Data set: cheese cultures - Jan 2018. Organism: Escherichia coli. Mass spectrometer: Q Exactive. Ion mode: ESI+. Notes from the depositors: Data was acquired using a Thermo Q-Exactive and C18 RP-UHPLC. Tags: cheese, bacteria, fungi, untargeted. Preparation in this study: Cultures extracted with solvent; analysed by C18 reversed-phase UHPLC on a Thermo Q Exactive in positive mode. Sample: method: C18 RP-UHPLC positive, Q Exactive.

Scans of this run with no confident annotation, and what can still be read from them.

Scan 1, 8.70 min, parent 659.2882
57.070 [17%] (C4H9+)
67.055 [9%] (C5H7+)
71.086 [58%] (C5H11+)
81.070 [10%] (C6H9+)
83.086 [11%] (C6H11+)
85.102 [8%] (C6H13+)
90.977 [12%]
95.086 [37%] (C7H11+)
99.080 [33%] (C6H11O+)
109.101 [14%] (C8H13+)
183.175 [8%] (C12H23O+)
190.131 [7%]
289.929 [7%]
301.211 [11%]
355.286 [13%]
377.264 [12%]
403.280 [11%]
447.659 [7%]
459.348 [8%] (C29H47O4+ (C4H3NaO4P2 lost))
543.435 [9%]
565.019 [10%]
600.550 [8%]
659.290 [100%] (C33H50NaO8P2+ (precursor))
Which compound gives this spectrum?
Tentative composition C33H50NaO8P2+. Another ion of the same compound would help confirm this. (p = 0.76)

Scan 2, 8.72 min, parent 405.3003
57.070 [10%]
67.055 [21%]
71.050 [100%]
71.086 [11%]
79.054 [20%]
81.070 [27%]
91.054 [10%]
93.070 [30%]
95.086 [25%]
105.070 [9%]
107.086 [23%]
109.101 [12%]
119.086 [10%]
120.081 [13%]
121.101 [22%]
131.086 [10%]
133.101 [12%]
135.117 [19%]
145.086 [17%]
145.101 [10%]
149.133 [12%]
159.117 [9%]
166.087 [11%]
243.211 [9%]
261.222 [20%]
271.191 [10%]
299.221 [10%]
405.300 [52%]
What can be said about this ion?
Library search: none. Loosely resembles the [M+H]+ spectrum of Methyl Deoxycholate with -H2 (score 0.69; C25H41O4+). Candidate ion formulas, none certain: C25H41O4+ (score 0.88, explains 92%). Assuming C25H41O4+: fragments: 299.221 C17H31O4+, 271.191 C15H27O4+, 261.222 C18H29O+, 243.211 C18H27+, 159.117 C12H15+, 149.133 C11H17+, 145.101 C11H13+, 145.086 C7H13O3+, 135.117 C10H15+, 133.101 C10H13+, 131.086 C10H11+, 121.101 C9H13+, 119.086 C9H11+, 109.101 C8H13+, 107.086 C8H11+, 105.070 C8H9+, 95.086 C7H11+, 93.070 C7H9+, 91.054 C7H7+, 81.070 C6H9+, 79.054 C6H7+, 71.086 C5H11+, 71.050 C4H7O+, 67.055 C5H7+, 57.070 C4H9+.

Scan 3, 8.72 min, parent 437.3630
55.055 [15%] (C4H7+)
57.070 [38%] (C4H9+)
67.055 [31%] (C5H7+)
69.070 [41%] (C5H9+)
71.086 [100%] (C5H11+)
81.070 [41%] (C6H9+)
83.086 [44%] (C6H11+)
93.070 [10%] (C7H9+)
95.086 [48%] (C7H11+)
97.101 [23%] (C7H13+)
99.081 [79%] (C6H11O+)
109.101 [30%] (C8H13+)
111.117 [9%] (C8H15+)
121.101 [23%] (C9H13+)
127.112 [13%] (C8H15O+)
135.117 [18%] (C10H15+)
174.990 [10%]
175.006 [9%]
176.986 [14%]
189.006 [11%]
191.002 [13%]
265.253 [9%] (C18H33O+ (C9H16O3 lost))
315.161 [15%]
332.181 [20%]
333.173 [39%]
350.192 [11%]
351.184 [19%]
437.363 [84%] (C27H49O4+ (precursor))
Annotation?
Tentative composition C27H49O4+.

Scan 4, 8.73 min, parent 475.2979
57.070 [19%] (C4H9+)
190.865 [2%]
216.021 [2%]
251.047 [78%] (C12H12O4P+)
252.052 [3%]
307.109 [71%] (C16H20O4P+ (C12H24 lost))
308.113 [6%]
363.173 [100%] (C20H28O4P+ (C8H16 lost))
364.175 [11%]
419.235 [20%] (C24H36O4P+ (C4H8 lost))
Identity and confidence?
Likely formula C28H43O4P ([M+H]+, ion C28H44O4P+). (p = 0.90).
Structure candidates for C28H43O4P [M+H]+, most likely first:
- bis(2,4-ditert-butylphenyl) hydrogen phosphate, CC(C)(C)c1ccc(OP(=O)(O)Oc2ccc(C(C)(C)C)cc2C(C)(C)C)c(C(C)(C)C)c1, p=0.30
- bis(2,6-ditert-butylphenyl) hydrogen phosphate, CC(C)(C)c1cccc(C(C)(C)C)c1OP(=O)(O)Oc1c(C(C)(C)C)cccc1C(C)(C)C, p=0.07
- CC(C)(C)CC(C)(C)c1ccc(OP(=O)(O)Oc2ccc(C(C)(C)CC(C)(C)C)cc2)cc1, p=0.04
- bis(3,5-ditert-butylphenyl) hydrogen phosphate, CC(C)(C)c1cc(OP(=O)(O)Oc2cc(C(C)(C)C)cc(C(C)(C)C)c2)cc(C(C)(C)C)c1, p=0.03
- none of these, p=0.56

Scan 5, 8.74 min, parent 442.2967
57.070 [28%] (C4H9+)
69.070 [6%] (C5H9+)
71.050 [21%] (C4H7O+)
71.086 [24%] (C5H11+)
81.070 [16%] (C6H9+)
83.086 [7%] (C6H11+)
85.101 [10%] (C6H13+)
95.085 [21%] (C7H11+)
107.049 [100%] (C7H7O+)
109.101 [9%] (C8H13+)
145.086 [6%] (C7H13O3+)
163.112 [36%] (C11H15O+)
172.957 [4%]
173.012 [5%]
189.007 [6%]
191.021 [7%]
191.108 [18%] (C12H15O2+)
219.175 [5%] (C15H23O+)
229.087 [6%] (C14H13O3+)
247.169 [7%] (C16H23O2+ (C11H17NO2 lost))
285.148 [22%] (C18H21O3+ (C9H19NO lost))
319.162 [5%]
355.285 [8%]
356.291 [6%]
401.139 [7%]
438.889 [5%]
Which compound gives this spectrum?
Likely formula C27H36O4 ([M+NH4]+, ion C27H40NO4+). (p = 0.87)

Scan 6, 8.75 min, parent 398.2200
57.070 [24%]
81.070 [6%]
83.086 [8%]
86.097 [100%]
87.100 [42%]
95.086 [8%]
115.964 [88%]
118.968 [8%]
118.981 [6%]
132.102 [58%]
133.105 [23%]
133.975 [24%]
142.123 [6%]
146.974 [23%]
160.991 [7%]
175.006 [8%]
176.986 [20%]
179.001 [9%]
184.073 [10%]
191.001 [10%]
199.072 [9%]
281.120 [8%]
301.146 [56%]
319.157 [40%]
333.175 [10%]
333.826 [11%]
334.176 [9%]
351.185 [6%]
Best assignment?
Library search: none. No confident formula. Low-mass fragments fit 142.123 C8H16NO+, 132.102 C6H14NO2+, 95.086 C7H11+, 86.097 C5H12N+, 83.086 C6H11+, 81.070 C6H9+, 57.070 C4H9+.

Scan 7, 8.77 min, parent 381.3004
55.055 [12%] (C4H7+)
57.070 [18%] (C4H9+)
67.055 [34%] (C5H7+)
69.070 [38%] (C5H9+)
71.050 [8%] (C4H7O+)
71.086 [100%] (C5H11+)
79.054 [16%] (C6H7+)
81.070 [32%] (C6H9+)
83.086 [26%] (C6H11+)
85.101 [10%] (C6H13+)
93.070 [23%] (C7H9+)
95.086 [38%] (C7H11+)
97.101 [13%] (C7H13+)
99.081 [75%] (C6H11O+)
107.086 [22%] (C8H11+)
109.101 [25%] (C8H13+)
121.101 [28%] (C9H13+)
123.117 [7%] (C9H15+)
135.117 [32%] (C10H15+)
155.143 [8%] (C10H19O+)
174.991 [9%]
185.011 [9%]
189.006 [19%]
191.001 [12%]
203.021 [11%]
209.190 [11%] (C14H25O+ (C9H16O3 lost))
341.179 [7%]
381.300 [75%] (C23H41O4+ (precursor))
Annotation?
Likely formula C23H42O5 ([M+H-H2O]+, ion C23H41O4+). (p = 0.79)

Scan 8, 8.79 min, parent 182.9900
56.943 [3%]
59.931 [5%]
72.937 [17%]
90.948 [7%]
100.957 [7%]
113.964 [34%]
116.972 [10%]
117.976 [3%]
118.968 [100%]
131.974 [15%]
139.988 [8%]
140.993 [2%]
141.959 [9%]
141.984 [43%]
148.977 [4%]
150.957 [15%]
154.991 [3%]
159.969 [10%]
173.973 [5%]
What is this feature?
Likely inorganic or metal-containing ion. (p = 0.80)
